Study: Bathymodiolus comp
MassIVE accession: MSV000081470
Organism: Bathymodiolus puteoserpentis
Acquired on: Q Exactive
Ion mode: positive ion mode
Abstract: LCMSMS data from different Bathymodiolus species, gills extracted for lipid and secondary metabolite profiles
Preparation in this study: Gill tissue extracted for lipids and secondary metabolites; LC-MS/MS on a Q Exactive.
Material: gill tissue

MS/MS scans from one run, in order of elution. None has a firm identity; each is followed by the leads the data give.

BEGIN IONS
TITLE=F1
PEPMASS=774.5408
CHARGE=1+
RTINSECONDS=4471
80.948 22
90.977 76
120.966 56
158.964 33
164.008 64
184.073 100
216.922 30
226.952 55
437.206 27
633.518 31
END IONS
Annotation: Tentative composition C43H78NNaO7P+.

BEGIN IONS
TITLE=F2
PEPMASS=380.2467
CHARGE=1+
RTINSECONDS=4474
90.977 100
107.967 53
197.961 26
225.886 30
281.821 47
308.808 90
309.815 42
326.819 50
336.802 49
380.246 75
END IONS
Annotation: No confident formula. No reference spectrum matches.

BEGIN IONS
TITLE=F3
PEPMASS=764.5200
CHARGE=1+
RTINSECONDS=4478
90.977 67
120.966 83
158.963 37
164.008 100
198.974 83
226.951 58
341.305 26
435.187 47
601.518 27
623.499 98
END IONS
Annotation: Composition C41H76NNaO8P+; not identified further.

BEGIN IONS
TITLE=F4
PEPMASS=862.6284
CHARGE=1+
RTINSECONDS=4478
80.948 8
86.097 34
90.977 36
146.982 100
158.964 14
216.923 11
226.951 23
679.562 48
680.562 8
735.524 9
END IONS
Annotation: Tentative composition C48H90NNaO8P+. Confidence 0.64.
Annotated peaks: m/z 146.982 C2H5NaO4P+; m/z 86.097 C5H12N+

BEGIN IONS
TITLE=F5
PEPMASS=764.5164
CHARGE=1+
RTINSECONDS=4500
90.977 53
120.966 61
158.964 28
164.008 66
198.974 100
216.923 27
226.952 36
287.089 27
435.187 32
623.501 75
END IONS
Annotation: Composition C41H76NNaO8P+; not identified further.

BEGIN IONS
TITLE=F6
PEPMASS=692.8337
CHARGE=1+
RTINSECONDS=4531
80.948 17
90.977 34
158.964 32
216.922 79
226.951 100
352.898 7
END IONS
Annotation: Likely inorganic or metal-containing ion. Confidence 0.80.

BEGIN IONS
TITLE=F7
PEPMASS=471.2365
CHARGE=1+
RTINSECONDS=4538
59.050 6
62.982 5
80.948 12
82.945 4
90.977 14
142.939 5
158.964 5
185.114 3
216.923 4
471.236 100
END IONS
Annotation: No confident formula. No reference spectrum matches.

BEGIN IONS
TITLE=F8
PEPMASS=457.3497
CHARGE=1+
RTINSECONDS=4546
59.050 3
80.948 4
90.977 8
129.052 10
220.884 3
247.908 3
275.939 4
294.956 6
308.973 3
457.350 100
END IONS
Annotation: Small ions: 59.050 C3H7O+. No confident formula. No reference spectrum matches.

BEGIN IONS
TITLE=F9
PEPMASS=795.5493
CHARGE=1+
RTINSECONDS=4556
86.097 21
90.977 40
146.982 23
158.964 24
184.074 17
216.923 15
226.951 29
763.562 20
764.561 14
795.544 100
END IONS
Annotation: Small ions: 86.097 C5H12N+. No confident formula. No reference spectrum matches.

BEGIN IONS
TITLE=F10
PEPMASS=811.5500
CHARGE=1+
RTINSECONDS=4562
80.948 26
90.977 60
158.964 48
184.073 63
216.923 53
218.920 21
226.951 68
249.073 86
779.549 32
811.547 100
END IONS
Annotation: No confident formula. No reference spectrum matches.

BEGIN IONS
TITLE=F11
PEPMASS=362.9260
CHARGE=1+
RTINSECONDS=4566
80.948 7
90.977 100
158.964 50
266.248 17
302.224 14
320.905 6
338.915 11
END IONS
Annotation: Likely inorganic or metal-containing ion. Confidence 0.80.

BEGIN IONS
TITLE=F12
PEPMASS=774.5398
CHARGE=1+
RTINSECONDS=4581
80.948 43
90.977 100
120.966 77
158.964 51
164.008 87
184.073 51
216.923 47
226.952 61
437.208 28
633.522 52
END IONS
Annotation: Tentative composition C43H78NNaO7P+. Some main peaks are unassigned, so the spectrum may be mixed.

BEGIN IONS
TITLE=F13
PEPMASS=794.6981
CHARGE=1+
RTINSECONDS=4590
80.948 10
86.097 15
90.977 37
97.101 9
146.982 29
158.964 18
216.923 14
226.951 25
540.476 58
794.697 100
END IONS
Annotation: Small ions: 97.101 C7H13+, 86.097 C5H12N+. No confident formula. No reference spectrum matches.

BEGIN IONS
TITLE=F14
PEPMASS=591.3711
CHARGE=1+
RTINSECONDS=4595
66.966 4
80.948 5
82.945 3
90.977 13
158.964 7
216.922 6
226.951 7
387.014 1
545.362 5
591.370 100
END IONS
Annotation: No confident formula. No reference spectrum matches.

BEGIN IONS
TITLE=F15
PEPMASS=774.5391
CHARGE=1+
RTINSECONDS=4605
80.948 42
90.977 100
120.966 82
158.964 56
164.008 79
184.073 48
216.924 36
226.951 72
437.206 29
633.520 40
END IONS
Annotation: Tentative composition C43H78NNaO7P+. Some main peaks are unassigned, so the spectrum may be mixed.

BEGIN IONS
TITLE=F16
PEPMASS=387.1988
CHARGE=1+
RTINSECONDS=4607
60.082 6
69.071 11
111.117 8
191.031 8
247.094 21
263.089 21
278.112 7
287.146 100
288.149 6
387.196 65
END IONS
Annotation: Small ions: 111.117 C8H15+, 69.071 C5H9+. No confident formula. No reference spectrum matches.

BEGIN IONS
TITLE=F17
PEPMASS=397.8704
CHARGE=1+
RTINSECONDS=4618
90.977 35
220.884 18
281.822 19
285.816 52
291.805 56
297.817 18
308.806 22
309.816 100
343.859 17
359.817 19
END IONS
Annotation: Likely inorganic or metal-containing ion. Confidence 0.80.

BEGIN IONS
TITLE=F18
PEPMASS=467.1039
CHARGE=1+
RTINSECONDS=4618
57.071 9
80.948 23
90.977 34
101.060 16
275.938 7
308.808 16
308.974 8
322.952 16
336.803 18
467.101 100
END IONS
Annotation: Likely inorganic or metal-containing ion. Confidence 0.80.

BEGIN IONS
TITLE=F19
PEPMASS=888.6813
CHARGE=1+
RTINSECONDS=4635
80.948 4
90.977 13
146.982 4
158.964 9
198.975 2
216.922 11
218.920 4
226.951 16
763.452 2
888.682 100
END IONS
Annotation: No confident formula. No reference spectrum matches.

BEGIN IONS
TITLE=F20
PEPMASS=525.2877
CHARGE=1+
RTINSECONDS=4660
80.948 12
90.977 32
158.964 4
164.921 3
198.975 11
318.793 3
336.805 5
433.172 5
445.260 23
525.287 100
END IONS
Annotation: No confident formula. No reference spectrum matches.

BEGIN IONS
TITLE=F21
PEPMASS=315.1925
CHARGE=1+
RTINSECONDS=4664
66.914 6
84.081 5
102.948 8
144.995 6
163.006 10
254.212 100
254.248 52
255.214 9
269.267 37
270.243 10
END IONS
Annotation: Small ions: 84.081 C5H10N+. No confident formula. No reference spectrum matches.

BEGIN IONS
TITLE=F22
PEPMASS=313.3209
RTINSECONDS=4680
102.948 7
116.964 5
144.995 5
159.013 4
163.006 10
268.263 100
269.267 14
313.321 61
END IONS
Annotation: Likely formula C19H40N2O ([M+H]+, ion C19H41N2O+).

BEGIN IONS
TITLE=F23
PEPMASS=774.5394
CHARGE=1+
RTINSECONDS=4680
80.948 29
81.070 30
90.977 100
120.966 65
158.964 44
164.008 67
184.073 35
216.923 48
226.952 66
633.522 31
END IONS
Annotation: Tentative composition C43H78NNaO7P+. Some main peaks are unassigned, so the spectrum may be mixed.

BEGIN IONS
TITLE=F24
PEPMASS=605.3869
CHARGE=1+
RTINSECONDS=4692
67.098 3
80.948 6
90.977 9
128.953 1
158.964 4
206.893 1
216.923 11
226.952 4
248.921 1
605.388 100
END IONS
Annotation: No confident formula. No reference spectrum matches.

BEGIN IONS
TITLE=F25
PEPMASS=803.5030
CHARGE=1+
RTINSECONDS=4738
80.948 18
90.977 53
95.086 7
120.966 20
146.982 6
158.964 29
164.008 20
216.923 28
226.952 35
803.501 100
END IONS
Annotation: Small ions: 95.086 C7H11+. No confident formula. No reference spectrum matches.

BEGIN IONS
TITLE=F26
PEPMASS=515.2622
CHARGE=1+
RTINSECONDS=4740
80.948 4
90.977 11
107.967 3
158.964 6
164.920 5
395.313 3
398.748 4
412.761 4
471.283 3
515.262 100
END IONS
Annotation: No confident formula. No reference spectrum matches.

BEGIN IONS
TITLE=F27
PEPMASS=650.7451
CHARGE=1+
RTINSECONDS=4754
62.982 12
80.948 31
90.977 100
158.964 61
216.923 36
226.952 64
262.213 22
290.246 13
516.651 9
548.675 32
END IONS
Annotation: Likely inorganic or metal-containing ion. Confidence 0.80.

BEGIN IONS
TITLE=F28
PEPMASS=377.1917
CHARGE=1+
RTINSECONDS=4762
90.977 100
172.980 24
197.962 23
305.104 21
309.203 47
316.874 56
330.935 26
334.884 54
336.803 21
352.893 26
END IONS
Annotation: No confident formula. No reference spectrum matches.

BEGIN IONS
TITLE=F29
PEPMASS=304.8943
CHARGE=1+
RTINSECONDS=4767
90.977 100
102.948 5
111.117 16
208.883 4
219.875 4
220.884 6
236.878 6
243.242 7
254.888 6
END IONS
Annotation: Likely inorganic or metal-containing ion. Confidence 0.80.

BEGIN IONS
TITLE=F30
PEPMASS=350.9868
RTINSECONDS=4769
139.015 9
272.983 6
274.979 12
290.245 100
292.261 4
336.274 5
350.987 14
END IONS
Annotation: Composition C9H18Cl3NaO4P+; not identified further. The selected precursor is its M+2 isotope peak.

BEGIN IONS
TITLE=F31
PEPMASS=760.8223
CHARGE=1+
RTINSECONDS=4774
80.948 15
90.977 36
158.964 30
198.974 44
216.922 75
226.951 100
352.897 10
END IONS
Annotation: Probably not a sample metabolite as such: salt cluster ion, C10H10O20ClNa12+. Confidence 0.74.

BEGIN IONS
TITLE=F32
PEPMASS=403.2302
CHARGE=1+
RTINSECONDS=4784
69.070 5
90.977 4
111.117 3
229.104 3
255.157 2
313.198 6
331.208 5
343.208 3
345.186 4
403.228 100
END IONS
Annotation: Small ions: 111.117 C8H15+, 69.070 C5H9+. No confident formula. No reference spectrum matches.
